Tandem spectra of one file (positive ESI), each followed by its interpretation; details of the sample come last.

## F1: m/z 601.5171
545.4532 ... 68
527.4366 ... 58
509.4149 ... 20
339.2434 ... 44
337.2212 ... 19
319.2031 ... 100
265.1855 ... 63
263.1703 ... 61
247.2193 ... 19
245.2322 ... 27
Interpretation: Best ion formula, uncertain: C39H69O4+. Some main peaks are unassigned, so the spectrum may be mixed. Observed at 1662 s.

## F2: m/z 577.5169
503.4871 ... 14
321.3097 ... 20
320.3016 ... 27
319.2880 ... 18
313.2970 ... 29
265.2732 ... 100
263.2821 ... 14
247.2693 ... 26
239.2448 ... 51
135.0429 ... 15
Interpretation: The ion is C37H69O4+. This scan alone may not settle the call. Some main peaks are unassigned, so the spectrum may be mixed. Observed at 1662 s.

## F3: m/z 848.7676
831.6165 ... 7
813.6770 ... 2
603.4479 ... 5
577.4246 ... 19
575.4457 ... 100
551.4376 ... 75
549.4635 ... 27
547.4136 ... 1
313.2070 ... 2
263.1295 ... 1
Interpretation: The ion is C53H102NO6+. This scan alone may not settle the call. Some main peaks are unassigned, so the spectrum may be mixed. Observed at 1667 s.

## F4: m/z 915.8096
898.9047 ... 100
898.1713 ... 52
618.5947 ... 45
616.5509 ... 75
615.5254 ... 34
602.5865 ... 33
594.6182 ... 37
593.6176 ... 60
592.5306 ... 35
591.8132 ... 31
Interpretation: Best ion formula, uncertain: C57H107N2O6+. This ion alone may not settle the call. Observed at 1669 s.

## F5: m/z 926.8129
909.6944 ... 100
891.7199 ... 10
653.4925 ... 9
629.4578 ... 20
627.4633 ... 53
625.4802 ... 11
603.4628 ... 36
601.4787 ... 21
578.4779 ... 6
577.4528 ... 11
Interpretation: The ion is C59H108NO6+. This scan alone may not settle the call. Some main peaks are unassigned, so the spectrum may be mixed. Observed at 1669 s.

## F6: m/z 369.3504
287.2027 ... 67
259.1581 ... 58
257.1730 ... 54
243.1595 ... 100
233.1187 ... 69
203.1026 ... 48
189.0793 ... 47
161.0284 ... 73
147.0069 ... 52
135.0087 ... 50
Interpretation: The ion is C27H45+. This scan alone may not settle the call. Some main peaks are unassigned, so the spectrum may be mixed. Observed at 1670 s.

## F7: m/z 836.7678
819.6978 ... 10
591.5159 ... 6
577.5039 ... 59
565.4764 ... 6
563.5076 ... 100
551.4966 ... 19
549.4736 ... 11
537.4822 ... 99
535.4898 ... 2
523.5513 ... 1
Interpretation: The ion is C52H102NO6+. Observed at 1673 s.

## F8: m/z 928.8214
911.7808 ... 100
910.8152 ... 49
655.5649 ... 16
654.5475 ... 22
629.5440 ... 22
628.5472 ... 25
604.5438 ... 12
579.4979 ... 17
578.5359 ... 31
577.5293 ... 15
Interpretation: Losses from the precursor: H2O to 910.8152. Best ion formula, uncertain: C59H108NO6+. What was isolated is the M+2 isotope of that ion. Observed at 1673 s.

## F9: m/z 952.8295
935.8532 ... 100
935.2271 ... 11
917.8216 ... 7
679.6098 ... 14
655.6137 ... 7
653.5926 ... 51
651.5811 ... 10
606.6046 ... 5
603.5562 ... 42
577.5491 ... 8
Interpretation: Best ion formula, uncertain: C61H110NO6+. Some main peaks are unassigned, so the spectrum may be mixed. Observed at 1675 s.

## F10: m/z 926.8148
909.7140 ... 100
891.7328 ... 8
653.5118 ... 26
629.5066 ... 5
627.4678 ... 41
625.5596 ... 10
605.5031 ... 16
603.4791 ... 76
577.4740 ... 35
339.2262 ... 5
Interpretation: The ion is C59H108NO6+. This scan alone may not settle the call. Some main peaks are unassigned, so the spectrum may be mixed. Observed at 1678 s.

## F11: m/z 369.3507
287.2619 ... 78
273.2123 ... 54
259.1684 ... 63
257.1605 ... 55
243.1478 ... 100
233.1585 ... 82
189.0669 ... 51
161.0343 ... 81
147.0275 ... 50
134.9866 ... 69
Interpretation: The ion is C27H45+. This scan alone may not settle the call. Some main peaks are unassigned, so the spectrum may be mixed. Observed at 1679 s.

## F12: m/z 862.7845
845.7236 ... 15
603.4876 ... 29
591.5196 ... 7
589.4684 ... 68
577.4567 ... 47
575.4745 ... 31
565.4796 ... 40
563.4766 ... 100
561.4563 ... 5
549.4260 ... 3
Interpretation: The ion is C54H104NO6+. This scan alone may not settle the call. Some main peaks are unassigned, so the spectrum may be mixed. Observed at 1679 s.

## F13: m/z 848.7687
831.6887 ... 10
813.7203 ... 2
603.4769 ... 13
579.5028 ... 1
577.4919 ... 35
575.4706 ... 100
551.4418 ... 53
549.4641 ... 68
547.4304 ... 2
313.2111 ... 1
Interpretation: The ion is C53H102NO6+. This scan alone may not settle the call. Some main peaks are unassigned, so the spectrum may be mixed. Observed at 1680 s.

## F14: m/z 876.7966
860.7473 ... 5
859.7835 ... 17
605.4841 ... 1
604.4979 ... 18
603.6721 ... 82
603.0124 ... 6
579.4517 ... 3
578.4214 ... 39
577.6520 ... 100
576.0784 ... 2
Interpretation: The ion is C55H106NO6+. This scan alone may not settle the call. Observed at 1682 s.

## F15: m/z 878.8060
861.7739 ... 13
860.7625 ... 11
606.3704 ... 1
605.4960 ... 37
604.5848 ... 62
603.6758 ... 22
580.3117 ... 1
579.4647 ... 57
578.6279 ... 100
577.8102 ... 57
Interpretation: Best ion formula, uncertain: C55H106NO6+. What was isolated is the M+2 isotope of that ion. Observed at 1684 s.

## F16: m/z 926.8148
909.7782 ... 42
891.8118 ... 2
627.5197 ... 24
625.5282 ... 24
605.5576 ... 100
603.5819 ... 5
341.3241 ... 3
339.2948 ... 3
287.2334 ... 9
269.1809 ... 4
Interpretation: Best ion formula, uncertain: C59H108NO6+. This scan alone may not settle the call. Observed at 1686 s.

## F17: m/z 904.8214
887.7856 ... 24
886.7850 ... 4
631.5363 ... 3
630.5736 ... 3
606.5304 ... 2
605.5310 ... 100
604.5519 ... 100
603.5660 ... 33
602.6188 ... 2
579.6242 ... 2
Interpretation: Best ion formula, uncertain: C57H108NO6+. What was isolated is the M+2 isotope of that ion. Observed at 1686 s.

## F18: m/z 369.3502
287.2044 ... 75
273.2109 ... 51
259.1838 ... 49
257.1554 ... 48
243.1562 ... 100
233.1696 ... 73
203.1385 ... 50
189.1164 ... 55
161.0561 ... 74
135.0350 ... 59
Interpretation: The ion is C27H45+. This scan alone may not settle the call. Some main peaks are unassigned, so the spectrum may be mixed. Observed at 1687 s.

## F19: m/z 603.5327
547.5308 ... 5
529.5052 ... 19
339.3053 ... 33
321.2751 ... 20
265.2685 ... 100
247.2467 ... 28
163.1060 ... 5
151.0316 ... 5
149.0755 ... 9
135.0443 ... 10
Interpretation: Best ion formula, uncertain: C39H71O4+. This scan alone may not settle the call. Some main peaks are unassigned, so the spectrum may be mixed. Observed at 1688 s.

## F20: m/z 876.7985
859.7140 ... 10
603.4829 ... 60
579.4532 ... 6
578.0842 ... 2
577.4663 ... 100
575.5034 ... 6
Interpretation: Best ion formula, uncertain: C55H106NO6+. This scan alone may not settle the call. Observed at 1691 s.

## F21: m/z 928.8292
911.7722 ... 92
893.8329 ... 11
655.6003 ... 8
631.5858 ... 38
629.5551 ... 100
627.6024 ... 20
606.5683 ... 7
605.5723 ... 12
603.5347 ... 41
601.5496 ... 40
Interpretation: The ion is C59H110NO6+. Observed at 1692 s.

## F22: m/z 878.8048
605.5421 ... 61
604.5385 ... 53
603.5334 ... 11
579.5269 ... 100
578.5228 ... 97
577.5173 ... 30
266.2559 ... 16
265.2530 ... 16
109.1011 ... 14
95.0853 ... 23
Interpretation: Best ion formula, uncertain: C55H106NO6+. What was isolated is the M+2 isotope of that ion. Observed at 1694 s.

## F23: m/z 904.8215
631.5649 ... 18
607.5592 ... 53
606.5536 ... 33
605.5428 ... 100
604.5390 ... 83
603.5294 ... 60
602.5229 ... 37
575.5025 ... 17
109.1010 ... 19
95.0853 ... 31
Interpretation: Best ion formula, uncertain: C57H108NO6+. What was isolated is the M+2 isotope of that ion. Observed at 1696 s.

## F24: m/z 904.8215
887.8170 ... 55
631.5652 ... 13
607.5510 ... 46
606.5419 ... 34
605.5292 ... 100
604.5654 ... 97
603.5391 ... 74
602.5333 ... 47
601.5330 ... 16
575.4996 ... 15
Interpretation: The ion is C57H108NO6+. What was isolated is the M+2 isotope of that ion. Observed at 1696 s.

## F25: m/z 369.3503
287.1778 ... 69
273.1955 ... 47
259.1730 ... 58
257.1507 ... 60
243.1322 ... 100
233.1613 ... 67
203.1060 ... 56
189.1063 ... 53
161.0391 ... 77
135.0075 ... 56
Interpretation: The ion is C27H45+. This scan alone may not settle the call. Some main peaks are unassigned, so the spectrum may be mixed. Observed at 1696 s.

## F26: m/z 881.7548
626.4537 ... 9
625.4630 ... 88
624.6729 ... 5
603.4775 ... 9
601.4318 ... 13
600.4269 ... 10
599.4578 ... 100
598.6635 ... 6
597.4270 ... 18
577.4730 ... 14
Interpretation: The ion is C55H102NaO6+. This scan alone may not settle the call. Some main peaks are unassigned, so the spectrum may be mixed. Observed at 1699 s.

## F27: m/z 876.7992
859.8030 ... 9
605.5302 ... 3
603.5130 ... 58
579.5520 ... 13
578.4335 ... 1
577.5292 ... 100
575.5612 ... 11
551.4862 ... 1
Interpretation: The ion is C55H106NO6+. Observed at 1700 s.

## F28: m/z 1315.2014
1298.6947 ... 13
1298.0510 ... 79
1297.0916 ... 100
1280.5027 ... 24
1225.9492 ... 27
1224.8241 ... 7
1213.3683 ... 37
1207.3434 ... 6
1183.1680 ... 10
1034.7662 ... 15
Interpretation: The ion is C90H156NO4+. This ion alone may not settle the call. Some main peaks are unassigned, so the spectrum may be mixed. Observed at 1703 s.

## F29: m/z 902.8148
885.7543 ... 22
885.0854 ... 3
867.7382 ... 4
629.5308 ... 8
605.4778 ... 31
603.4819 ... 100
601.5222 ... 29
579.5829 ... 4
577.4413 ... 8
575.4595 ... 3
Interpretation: The ion is C57H108NO6+. This scan alone may not settle the call. Observed at 1703 s.

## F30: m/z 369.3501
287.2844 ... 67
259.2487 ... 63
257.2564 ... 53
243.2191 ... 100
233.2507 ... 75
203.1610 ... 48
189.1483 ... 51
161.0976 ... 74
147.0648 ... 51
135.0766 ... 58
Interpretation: Best ion formula, uncertain: C27H45+. This scan alone may not settle the call. Some main peaks are unassigned, so the spectrum may be mixed. Observed at 1704 s.

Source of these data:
Species: Homo sapiens
Acquired on: LTQ Velos ETD
Study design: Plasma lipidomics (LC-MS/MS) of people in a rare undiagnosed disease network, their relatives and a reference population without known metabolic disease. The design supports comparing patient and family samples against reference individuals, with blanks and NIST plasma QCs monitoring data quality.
Run details: clinical group: undiagnosed disease network participant (proband or relative); material: blood plasma; method: LC-MS/MS lipidomics positive mode
Study: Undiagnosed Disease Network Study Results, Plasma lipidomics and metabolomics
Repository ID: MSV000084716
